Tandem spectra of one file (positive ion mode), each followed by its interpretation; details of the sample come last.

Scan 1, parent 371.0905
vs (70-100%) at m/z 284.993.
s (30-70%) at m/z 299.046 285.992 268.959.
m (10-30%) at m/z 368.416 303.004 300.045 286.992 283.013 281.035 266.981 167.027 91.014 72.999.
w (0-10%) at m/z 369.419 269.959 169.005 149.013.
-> Likely iron adduct ion: FeC14H23N2O6+. This scan alone may not settle the call. Estimated probability 0.72. It comes off at 4.2 min.

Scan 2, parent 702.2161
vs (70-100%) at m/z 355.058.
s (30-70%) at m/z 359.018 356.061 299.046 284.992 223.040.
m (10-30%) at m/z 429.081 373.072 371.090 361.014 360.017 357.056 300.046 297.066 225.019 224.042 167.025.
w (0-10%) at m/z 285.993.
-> Ranked ion formulas (unconfirmed): C33H40N3O10S2+ (100% of fragment height). It comes off at 4.6 min.

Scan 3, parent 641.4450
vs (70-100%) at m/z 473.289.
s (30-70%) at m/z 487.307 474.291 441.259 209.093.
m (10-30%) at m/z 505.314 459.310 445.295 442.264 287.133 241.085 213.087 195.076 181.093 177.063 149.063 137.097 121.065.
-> By mass alone: 137.097 C9H13O+, 121.065 C8H9O+. It comes off at 4.7 min.

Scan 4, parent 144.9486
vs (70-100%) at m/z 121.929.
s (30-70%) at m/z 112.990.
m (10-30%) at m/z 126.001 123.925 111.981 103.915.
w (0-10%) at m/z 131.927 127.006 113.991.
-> Reads as inorganic or metal-containing ion. Estimated probability 0.80. It comes off at 4.9 min.

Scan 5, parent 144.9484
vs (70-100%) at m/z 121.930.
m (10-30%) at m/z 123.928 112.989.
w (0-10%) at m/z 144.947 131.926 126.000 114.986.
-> Reads as inorganic or metal-containing ion. Estimated probability 0.80. It comes off at 5.2 min.

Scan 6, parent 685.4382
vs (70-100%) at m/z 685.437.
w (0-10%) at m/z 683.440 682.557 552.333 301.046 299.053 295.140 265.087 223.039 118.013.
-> Ion formula C42H63NaO4P+; adduct and structure open. This ion alone may not settle the call. It comes off at 5.3 min.

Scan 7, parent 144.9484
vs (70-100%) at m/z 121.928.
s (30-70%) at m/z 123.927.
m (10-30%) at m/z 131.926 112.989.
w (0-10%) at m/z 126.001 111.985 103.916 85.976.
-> Reads as inorganic or metal-containing ion. Estimated probability 0.80. It comes off at 5.3 min.

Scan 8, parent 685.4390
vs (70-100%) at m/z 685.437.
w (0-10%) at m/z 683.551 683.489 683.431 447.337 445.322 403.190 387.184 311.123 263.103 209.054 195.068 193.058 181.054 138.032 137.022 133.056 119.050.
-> Ion formula probably C42H63NaO4P+. This ion alone may not settle the call. It comes off at 5.3 min.

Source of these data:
Source: Pseudo-nitzschia multistriata
Acquired on: impact HD
Study design: and exo-metabolomes of different Pseudo-nitzschia multistriata diatom strains were profiled by LC-MS/MS. Cell pellets (endometabolome) and culture medium extracts (exometabolome) from many strains were analysed, together with medium blanks and QC runs.
Sample metadata: extract: methanol; C18 solid phase extraction; material: culture supernatant (exometabolome)
Title: Pseudo-nitzschia multistriata
